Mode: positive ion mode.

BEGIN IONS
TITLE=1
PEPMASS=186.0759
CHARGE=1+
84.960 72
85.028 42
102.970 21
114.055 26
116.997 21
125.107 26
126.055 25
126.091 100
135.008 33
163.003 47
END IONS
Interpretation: Ion formula C8H12NO4+; adduct and structure open. Another ion of the same compound would help confirm this. Much of the strong signal is not assigned to this ion. Retention time: 4 s.

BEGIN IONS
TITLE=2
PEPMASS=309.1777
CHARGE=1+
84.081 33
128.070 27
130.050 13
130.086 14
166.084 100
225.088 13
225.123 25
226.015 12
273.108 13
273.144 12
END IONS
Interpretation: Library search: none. Formula: undetermined. Fragments with one fitting formula: 130.086 C6H12NO2+, 130.050 C5H8NO3+, 128.070 C6H10NO2+, 84.081 C5H10N+. Retention time: 18 s.

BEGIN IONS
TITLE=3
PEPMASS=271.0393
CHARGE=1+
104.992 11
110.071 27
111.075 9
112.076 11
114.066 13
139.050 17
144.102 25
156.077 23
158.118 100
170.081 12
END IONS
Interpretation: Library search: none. Formula: undetermined. Fragments with one fitting formula: 139.050 C6H7N2O2+, 112.076 C6H10NO+. Retention time: 19 s.

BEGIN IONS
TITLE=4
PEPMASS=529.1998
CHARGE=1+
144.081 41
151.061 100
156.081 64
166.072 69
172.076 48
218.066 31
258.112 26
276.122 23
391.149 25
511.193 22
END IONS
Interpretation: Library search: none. Tentative formulas, best first: C19H29N8O10+, score 0.10. Fragments with one fitting formula: 166.072 C6H8N5O+, 156.081 C11H10N+, 151.061 C6H7N4O+, 144.081 C10H10N+. Retention time: 26 s.

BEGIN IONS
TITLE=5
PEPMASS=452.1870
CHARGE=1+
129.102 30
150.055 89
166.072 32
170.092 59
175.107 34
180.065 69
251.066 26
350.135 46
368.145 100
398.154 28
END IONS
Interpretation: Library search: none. Formula: undetermined. Losses from the precursor: 3 H2O to 398.154. Fragments with one fitting formula: 170.092 C7H12N3O2+, 166.072 C6H8N5O+, 129.102 C6H13N2O+. Retention time: 27 s.

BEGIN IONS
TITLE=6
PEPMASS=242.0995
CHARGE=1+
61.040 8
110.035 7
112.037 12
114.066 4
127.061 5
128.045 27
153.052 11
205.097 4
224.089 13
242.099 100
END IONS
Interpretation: Likely pantothenic acid, CC(C)(CO)C(O)C(=O)NCCC(=O)O or a close isomer (C9H17NO5, [M+Na]+). Retention time: 31 s.
Possible structures for C9H17NO5 [M+Na]+ (probability): pantothenic acid, CC(C)(CO)C(O)C(=O)NCCC(=O)O: 41%; not listed: 59%
Annotated peaks: 112.037 = C3H7NNaO2+ loss of C6H10O3; 153.052 = C6H10NaO3+ loss of C3H7NO2; 224.089 = C9H15NNaO4+ loss of H2O; 242.099 = precursor

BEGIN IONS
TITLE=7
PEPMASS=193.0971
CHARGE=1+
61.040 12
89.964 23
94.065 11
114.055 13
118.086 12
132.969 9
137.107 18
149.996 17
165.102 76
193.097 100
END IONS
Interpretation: Ion formula probably C10H13N2O2+. Retention time: 35 s.
Annotated peaks: 94.065 = C6H8N+ loss of C4H5NO2; 114.055 = C5H8NO2+ loss of C5H5N; 137.107 = C8H13N2+ loss of C2O2; 165.102 = C9H13N2O+ loss of CO; 193.097 = precursor

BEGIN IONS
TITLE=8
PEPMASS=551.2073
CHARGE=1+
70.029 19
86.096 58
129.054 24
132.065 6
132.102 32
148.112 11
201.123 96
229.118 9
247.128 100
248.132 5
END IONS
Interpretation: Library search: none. Formula: undetermined. Fragments with one fitting formula: 148.112 C10H14N+, 132.102 C6H14NO2+, 132.065 C5H10NO3+, 129.054 C6H9O3+, 86.096 C5H12N+, 70.029 C3H4NO+. Retention time: 37 s.

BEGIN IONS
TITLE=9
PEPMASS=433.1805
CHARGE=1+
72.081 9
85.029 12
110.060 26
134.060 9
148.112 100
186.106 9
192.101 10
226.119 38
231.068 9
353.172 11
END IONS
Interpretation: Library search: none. Formula: undetermined. Fragments with one fitting formula: 148.112 C10H14N+, 110.060 C6H8NO+, 85.029 C4H5O2+, 72.081 C4H10N+. Retention time: 39 s.

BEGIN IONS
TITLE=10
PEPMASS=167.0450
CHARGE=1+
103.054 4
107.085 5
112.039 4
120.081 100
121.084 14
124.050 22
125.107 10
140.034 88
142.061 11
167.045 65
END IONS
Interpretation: Ion formula probably C7H7N2O3+. Retention time: 40 s.

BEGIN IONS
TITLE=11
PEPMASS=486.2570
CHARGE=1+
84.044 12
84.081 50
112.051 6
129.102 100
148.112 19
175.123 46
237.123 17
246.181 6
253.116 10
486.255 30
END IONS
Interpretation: Ion C21H36N5O8+, likely [M+H-H2O]+ of C21H37N5O9; structure open. A better scan would help confirm this. Retention time: 42 s.
Possible structures for C21H37N5O9 [M+H-H2O]+ (probability): CC(C)C(NC(=O)C(CCCCN)NC(=O)C(CCC(=O)O)NC(=O)C(N)CCC(=O)O)C(=O)O (in silico): 10%; not listed: 90%
Annotated peaks: 84.044 = C4H6NO+; 84.081 = C5H10N+; 112.051 = C4H6N3O+; 129.102 = C6H13N2O+; 148.112 = C10H14N+; 175.123 = C11H15N2+; 237.123 = C12H17N2O3+; 246.181 = C11H24N3O3+; 486.255 = precursor

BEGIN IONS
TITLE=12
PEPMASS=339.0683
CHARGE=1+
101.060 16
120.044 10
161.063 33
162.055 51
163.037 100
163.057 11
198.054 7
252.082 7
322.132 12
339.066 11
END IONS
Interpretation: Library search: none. Formula: undetermined. Losses from the precursor: C6H8O6 to 163.037. Fragments with one fitting formula: 101.060 C5H9O2+. Retention time: 45 s.

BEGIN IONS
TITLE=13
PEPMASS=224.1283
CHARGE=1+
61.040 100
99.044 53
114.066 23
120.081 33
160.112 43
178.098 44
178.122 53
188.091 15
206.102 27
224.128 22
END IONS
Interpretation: Ion formula C12H18NO3+; adduct and structure open. Retention time: 45 s.
Annotated peaks: 99.044 = C5H7O2+ loss of C7H11NO; 120.081 = C8H10N+ loss of C4H8O3; 160.112 = C11H14N+ loss of CH2O2 + H2O; 178.098 = C11H14O2+•; 178.122 = C11H16NO+ loss of CH2O2; 224.128 = precursor

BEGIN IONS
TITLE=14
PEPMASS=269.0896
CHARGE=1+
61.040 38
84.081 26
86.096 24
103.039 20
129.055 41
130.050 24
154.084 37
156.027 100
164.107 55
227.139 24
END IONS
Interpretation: Ion C10H18KN2O4+, likely [M+K]+ of C10H18N2O4; structure open. Class: Carboxylic acids and derivatives. Another ion of the same compound would help confirm this. Retention time: 46 s.
Annotated peaks: 84.081 = C5H10N+ loss of C5H8KNO4; 86.096 = C5H12N+ loss of C5H6KNO4; 103.039 = C4H7O3+ loss of C6H11KN2O; 129.055 = C6H9O3+ loss of C4H9KN2O; 130.050 = C5H8NO3+ loss of C5H10KNO; 164.107 = C10H14NO+ loss of H4KNO3

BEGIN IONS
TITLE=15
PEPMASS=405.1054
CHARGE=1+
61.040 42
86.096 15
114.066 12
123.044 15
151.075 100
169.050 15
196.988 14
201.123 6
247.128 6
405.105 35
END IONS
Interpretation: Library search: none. Tentative formulas, best first: C15H22N2O9P+, score 0.53. The first would be C15H21N2O9P as [M+H]+. Under C15H22N2O9P+: assigned ions: 247.128 C10H19N2O5+, 201.123 C9H17N2O3+, 169.050 C8H9O4+, 151.075 C9H11O2+, 123.044 C7H7O2+, 86.096 C5H12N+. Retention time: 47 s.

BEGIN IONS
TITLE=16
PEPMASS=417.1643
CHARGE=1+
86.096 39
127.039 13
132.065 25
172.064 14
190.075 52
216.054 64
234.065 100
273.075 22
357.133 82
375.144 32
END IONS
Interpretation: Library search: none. Formula: undetermined. Fragments with one fitting formula: 132.065 C5H10NO3+, 127.039 C6H7O3+, 86.096 C5H12N+. Retention time: 51 s.

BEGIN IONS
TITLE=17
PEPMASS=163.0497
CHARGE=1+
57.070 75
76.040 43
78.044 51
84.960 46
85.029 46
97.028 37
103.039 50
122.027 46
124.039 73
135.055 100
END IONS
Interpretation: Ion formula probably C8H7N2O2+. Retention time: 52 s.

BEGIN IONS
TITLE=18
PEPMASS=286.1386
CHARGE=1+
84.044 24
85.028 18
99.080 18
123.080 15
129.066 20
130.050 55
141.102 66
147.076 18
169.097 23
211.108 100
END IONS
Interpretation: Ion C12H20N3O5+, likely [M+H]+ of C12H19N3O5; structure open. Class: Carboxylic acids and derivatives. Retention time: 53 s.
Annotated peaks: 84.044 = C4H6NO+; 85.028 = C4H5O2+; 99.080 = C6H11O+ loss of C6H9N3O4; 123.080 = C8H11O+ loss of C4H9N3O4; 129.066 = C5H9N2O2+ loss of C7H11NO3; 130.050 = C5H8NO3+ loss of C7H12N2O2; 141.102 = C7H13N2O+ loss of C5H7NO4; 147.076 = C5H11N2O3+ loss of C7H9NO2; 169.097 = C8H13N2O2+ loss of C4H7NO3; 211.108 = C10H15N2O3+ loss of C2H5NO2

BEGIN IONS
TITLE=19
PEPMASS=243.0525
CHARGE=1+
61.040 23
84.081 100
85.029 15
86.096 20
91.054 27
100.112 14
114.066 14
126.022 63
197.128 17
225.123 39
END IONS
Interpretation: Ion formula probably C11H12KN2O2+. Another ion of the same compound would help confirm this. Retention time: 56 s.
Annotated peaks: 84.081 = C5H10N+ loss of C6H2KNO2; 85.029 = C4H5O2+ loss of C7H7KN2; 91.054 = C7H7+ loss of C4H5KN2O2

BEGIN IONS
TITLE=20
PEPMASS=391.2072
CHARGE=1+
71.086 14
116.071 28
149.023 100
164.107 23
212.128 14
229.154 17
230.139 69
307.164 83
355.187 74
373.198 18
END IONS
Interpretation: Ion formula probably C17H31N2O8+. This spectrum alone may not be enough to confirm it. Retention time: 57 s.
Annotated peaks: 71.086 = C5H11+; 116.071 = C5H10NO2+; 149.023 = C8H5O3+; 164.107 = C10H14NO+; 212.128 = C11H18NO3+ loss of C6H13NO5; 229.154 = C11H21N2O3+ loss of C6H10O5; 230.139 = C11H20NO4+ loss of C6H11NO4; 307.164 = C16H23N2O4+ loss of CH8O4; 355.187 = C17H27N2O6+ loss of 2 H2O; 373.198 = C17H29N2O7+ loss of H2O

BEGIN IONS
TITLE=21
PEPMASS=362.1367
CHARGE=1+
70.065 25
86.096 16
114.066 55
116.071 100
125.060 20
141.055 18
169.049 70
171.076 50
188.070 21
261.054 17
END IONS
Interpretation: [M+H]+ of C14H23N3O6S; a weak lead is Asp-Met-Pro, CSCCC(NC(=O)C(N)CC(=O)O)C(=O)N1CCCC1C(=O)O or something close to it. Class: Carboxylic acids and derivatives. Retention time: 59 s.
Possible structures for C14H23N3O6S [M+H]+ (probability): Asp-Met-Pro, CSCCC(NC(=O)C(N)CC(=O)O)C(=O)N1CCCC1C(=O)O: 52%; not listed: 48%
Annotated peaks: 70.065 = C4H8N+; 86.096 = C5H12N+; 114.066 = C4H8N3O+; 116.071 = C5H10NO2+; 125.060 = C7H9O2+; 141.055 = C7H9O3+; 169.049 = C8H9O4+ loss of C6H15N3O2S; 171.076 = C7H11N2O3+ loss of C7H13NO3S; 188.070 = C11H10NO2+ loss of C3H14N2O4S; 261.054 = C9H13N2O5S+ loss of C5H11NO

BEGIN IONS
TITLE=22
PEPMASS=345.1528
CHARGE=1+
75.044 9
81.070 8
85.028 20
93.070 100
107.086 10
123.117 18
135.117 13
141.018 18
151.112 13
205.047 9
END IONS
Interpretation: Ion formula probably C16H25O8+. Retention time: 62 s.
Annotated peaks: 75.044 = C3H7O2+; 81.070 = C6H9+; 85.028 = C4H5O2+; 93.070 = C7H9+; 107.086 = C8H11+; 123.117 = C9H15+; 135.117 = C10H15+; 141.018 = C6H5O4+; 151.112 = C10H15O+ loss of C6H10O7

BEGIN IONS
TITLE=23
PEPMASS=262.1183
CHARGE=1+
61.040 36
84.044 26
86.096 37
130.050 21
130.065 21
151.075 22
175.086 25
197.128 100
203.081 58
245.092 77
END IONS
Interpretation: Ion formula C13H16N3O3+; adduct and structure open. Retention time: 68 s.
Annotated peaks: 84.044 = C4H6NO+ loss of C9H10N2O2; 86.096 = C5H12N+ loss of C8H4N2O3; 130.050 = C5H8NO3+ loss of C8H8N2; 130.065 = C9H8N+ loss of C4H8N2O3; 151.075 = C9H11O2+ loss of C4H5N3O; 175.086 = C10H11N2O+ loss of C3H5NO2; 203.081 = C11H11N2O2+ loss of C2H5NO; 245.092 = C13H13N2O3+ loss of NH3

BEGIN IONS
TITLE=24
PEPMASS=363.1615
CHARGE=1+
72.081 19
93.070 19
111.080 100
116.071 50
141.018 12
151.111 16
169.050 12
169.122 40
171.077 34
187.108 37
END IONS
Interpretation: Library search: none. Formula: undetermined. Fragments with one fitting formula: 169.122 C10H17O2+, 116.071 C5H10NO2+, 111.080 C7H11O+, 93.070 C7H9+, 72.081 C4H10N+. Retention time: 69 s.

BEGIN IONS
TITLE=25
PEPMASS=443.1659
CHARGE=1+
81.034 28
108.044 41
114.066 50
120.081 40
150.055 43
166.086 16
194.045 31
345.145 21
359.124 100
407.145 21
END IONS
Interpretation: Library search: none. Formula: undetermined. Losses from the precursor: 2 H2O to 407.145. Fragments with one fitting formula: 120.081 C8H10N+, 114.066 C4H8N3O+, 108.044 C6H6NO+, 81.034 C5H5O+. Retention time: 69 s.

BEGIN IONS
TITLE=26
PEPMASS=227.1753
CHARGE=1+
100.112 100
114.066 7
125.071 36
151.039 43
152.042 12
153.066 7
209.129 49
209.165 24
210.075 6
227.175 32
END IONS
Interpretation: Ion C12H23N2O2+, likely [M+H]+ of C12H22N2O2; structure open. Retention time: 71 s.
Possible structures for C12H22N2O2 [M+H]+ (probability): 1,8-diazacyclotetradecane-2,7-dione, O=C1CCCCC(=O)NCCCCCCN1: 25%; not listed: 75%
Annotated peaks: 100.112 = C6H14N+ loss of C6H9NO2; 125.071 = C6H9N2O+ loss of C6H14O; 209.165 = C12H21N2O+ loss of H2O; 227.175 = precursor

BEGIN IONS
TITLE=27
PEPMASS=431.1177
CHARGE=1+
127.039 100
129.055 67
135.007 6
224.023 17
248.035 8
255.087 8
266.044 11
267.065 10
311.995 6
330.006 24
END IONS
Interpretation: Ion formula probably C18H23O12+. Retention time: 71 s.
Annotated peaks: 127.039 = C6H7O3+; 129.055 = C6H9O3+; 255.087 = C12H15O6+ loss of C6H8O6; 267.065 = C16H11O4+ loss of C2H12O8

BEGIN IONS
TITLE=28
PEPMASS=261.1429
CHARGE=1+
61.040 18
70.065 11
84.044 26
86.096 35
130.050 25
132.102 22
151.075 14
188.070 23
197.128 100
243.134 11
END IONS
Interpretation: Ion formula probably C11H21N2O5+. A better scan would help confirm this. Retention time: 73 s.
Possible structures for C11H20N2O5 [M+H]+ (probability): gamma-Glu-Ile, CCC(C)C(NC(=O)CCC(N)C(=O)O)C(=O)O: 21%; gamma-Glutamylleucine, CC(C)CC(NC(=O)CCC(N)C(=O)O)C(=O)O: 7%; not listed: 72%
Annotated peaks: 70.065 = C4H8N+ loss of C7H13NO5; 84.044 = C4H6NO+ loss of C7H15NO4; 86.096 = C5H12N+ loss of C6H9NO5; 130.050 = C5H8NO3+ loss of C6H13NO2; 132.102 = C6H14NO2+ loss of C5H7NO3; 151.075 = C9H11O2+ loss of C2H10N2O3; 197.128 = C10H17N2O2+ loss of CH2O2 + H2O; 243.134 = C11H19N2O4+ loss of H2O

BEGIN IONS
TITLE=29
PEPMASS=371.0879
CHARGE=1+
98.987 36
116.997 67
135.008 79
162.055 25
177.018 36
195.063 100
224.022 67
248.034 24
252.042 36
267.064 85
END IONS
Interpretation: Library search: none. Formula: undetermined. Retention time: 73 s.

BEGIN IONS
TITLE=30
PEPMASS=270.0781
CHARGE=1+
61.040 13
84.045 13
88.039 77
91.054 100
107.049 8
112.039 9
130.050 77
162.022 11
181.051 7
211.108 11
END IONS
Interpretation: Ion C12H16NO4S+, likely [M+H]+ of C12H15NO4S; structure open. Retention time: 103 s.
Possible structures for C12H15NO4S [M+H]+ (probability): 2-acetamido-3-benzylsulfinylpropanoic acid, CC(=O)NC(C[S+]([O-])Cc1ccccc1)C(=O)O: 34%; not listed: 66%
Annotated peaks: 84.045 = C4H6NO+ loss of C8H10O3S; 88.039 = C3H6NO2+ loss of C9H10O2S; 91.054 = C7H7+ loss of C5H9NO4S; 107.049 = C7H7O+ loss of C5H9NO3S; 112.039 = C5H6NO2+ loss of C7H10O2S; 130.050 = C5H8NO3+ loss of C7H8OS; 162.022 = C5H8NO3S+ loss of C7H8O

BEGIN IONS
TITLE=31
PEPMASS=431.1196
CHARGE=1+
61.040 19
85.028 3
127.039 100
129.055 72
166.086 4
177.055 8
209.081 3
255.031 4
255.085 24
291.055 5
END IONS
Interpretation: Ion formula probably C18H23O12+. Retention time: 104 s.
Annotated peaks: 127.039 = C6H7O3+; 129.055 = C6H9O3+; 177.055 = C10H9O3+; 255.085 = C12H15O6+ loss of C6H8O6; 291.055 = C7H15O12+ loss of C11H8

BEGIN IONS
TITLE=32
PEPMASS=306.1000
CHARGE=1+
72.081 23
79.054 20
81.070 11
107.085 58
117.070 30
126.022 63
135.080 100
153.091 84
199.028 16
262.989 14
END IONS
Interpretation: Ion C12H20NO6S+, likely [M+H]+ of C12H19NO6S; structure open. Retention time: 105 s.
Annotated peaks: 72.081 = C4H10N+; 79.054 = C6H7+; 81.070 = C6H9+; 107.085 = C8H11+ loss of C4H9NO6S; 117.070 = C9H9+ loss of C3H11NO6S; 126.022 = C2H8NO3S+ loss of C10H12O3; 135.080 = C9H11O+ loss of C3H9NO5S; 153.091 = C9H13O2+ loss of C3H7NO4S

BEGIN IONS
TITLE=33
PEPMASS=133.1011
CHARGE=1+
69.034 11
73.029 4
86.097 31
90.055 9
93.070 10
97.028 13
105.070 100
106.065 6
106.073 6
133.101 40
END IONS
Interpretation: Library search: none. Formula: undetermined. Losses from the precursor: C2H4 to 105.070. Fragments with one fitting formula: 105.070 C8H9+, 93.070 C7H9+. Retention time: 112 s.

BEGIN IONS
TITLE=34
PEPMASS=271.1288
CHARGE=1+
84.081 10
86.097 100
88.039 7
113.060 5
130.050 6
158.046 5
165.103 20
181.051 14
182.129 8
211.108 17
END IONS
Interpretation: Ion formula probably C12H19N2O5+. Retention time: 113 s.
Annotated peaks: 84.081 = C5H10N+ loss of C7H9NO5; 86.097 = C5H12N+ loss of C7H7NO5; 88.039 = C3H6NO2+ loss of C9H13NO3; 113.060 = C6H9O2+ loss of C6H10N2O3; 130.050 = C5H8NO3+ loss of C7H11NO2; 158.046 = C6H8NO4+ loss of C6H11NO; 165.103 = C9H13N2O+ loss of C3H6O4; 211.108 = C10H15N2O3+ loss of C2H4O2

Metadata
Organism: Homo sapiens
Instrument: Q Exactive
Method: C18 RP-UHPLC, positive mode, Q Exactive
Material: urine
Title: IIN - Seed Urine Data
